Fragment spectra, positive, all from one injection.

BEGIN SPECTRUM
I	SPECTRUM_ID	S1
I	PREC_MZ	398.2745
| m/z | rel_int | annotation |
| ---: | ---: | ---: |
| 59.049 | 12 | C3H7O+ |
| 103.074 | 42 | C5H11O2+ |
| 109.102 | 8 | C8H13+ |
| 117.093 | 10 |  |
| 121.064 | 8 | C8H9O+ |
| 123.079 | 8 |  |
| 131.070 | 100 | C6H11O3+ |
| 135.117 | 7 | C10H15+ |
| 141.019 | 5 |  |
| 165.092 | 7 |  |
| 331.210 | 16 | C17H31O6+ |
END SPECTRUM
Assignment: Ion C18H40NO8+, likely [M+NH4]+ of C18H36O8; structure open. This ion alone may not settle the call. Elutes at 250 s.

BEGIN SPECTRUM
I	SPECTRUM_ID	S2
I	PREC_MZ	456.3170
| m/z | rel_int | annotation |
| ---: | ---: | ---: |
| 103.074 | 13 | C5H11O2+ |
| 123.117 | 6 | C9H15+ |
| 131.069 | 100 | C6H11O3+ |
| 132.074 | 9 |  |
| 141.018 | 7 | C6H5O4+ |
| 147.083 | 6 |  |
| 159.115 | 5 |  |
| 189.113 | 7 | C9H17O4+ |
| 197.187 | 14 |  |
| 223.171 | 5 |  |
| 283.186 | 9 |  |
| 389.256 | 18 |  |
END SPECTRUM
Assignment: Ion C21H46NO9+, likely [M+NH4]+ of C21H42O9; structure open. Elutes at 272 s.

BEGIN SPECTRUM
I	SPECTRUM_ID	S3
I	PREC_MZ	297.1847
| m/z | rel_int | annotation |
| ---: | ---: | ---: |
| 91.053 | 14 | C7H7+ |
| 93.069 | 18 | C7H9+ |
| 95.048 | 14 |  |
| 107.050 | 29 |  |
| 121.064 | 100 | C8H9O+ |
| 129.068 | 20 |  |
| 131.086 | 25 | C10H11+ |
| 143.087 | 13 |  |
| 145.065 | 20 | C10H9O+ |
| 145.101 | 18 | C11H13+ |
| 147.080 | 32 | C10H11O+ |
| 147.116 | 11 | C11H15+ |
| 157.103 | 15 |  |
| 171.115 | 17 |  |
| 251.181 | 11 |  |
| 279.174 | 46 | C20H23O+ |
| 280.179 | 16 |  |
| 297.185 | 38 | C20H25O2+ (precursor) |
END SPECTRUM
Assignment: The ion is C20H25O2+. This scan alone may not settle the call. Elutes at 292 s.

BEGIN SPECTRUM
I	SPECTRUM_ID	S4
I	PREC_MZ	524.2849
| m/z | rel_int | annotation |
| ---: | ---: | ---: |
| 113.021 | 4 |  |
| 133.098 | 4 |  |
| 163.074 | 5 |  |
| 175.113 | 5 |  |
| 193.122 | 5 | C12H17O2+ |
| 201.095 | 4 |  |
| 257.154 | 6 | C17H21O2+ |
| 271.169 | 4 | C18H23O2+ |
| 313.216 | 100 | C21H29O2+ |
| 314.219 | 12 |  |
| 323.199 | 9 |  |
| 325.217 | 5 | C22H29O2+ |
| 331.230 | 10 | C24H29N+• |
| 489.247 | 6 | C27H37O8+ |
END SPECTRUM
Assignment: Ion C27H42NO9+, likely [M+NH4]+ of C27H38O9; structure open. Elutes at 324 s.

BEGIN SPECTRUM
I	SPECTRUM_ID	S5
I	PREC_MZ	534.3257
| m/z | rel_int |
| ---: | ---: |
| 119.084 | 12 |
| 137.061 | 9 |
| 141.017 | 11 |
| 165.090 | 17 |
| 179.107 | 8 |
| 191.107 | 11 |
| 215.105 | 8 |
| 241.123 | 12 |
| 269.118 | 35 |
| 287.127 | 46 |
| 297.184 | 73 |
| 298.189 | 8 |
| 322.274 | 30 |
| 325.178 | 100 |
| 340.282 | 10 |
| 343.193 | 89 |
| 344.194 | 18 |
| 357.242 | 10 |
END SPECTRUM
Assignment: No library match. Formula: undetermined. Fragments with one fitting formula: 119.084 C9H11+. Elutes at 270 s.

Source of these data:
Species: Homo sapiens
Instrument: maXis
Treatment: shipping simulation
Material: urine
Dataset: Urine Storage Study 5.16.22
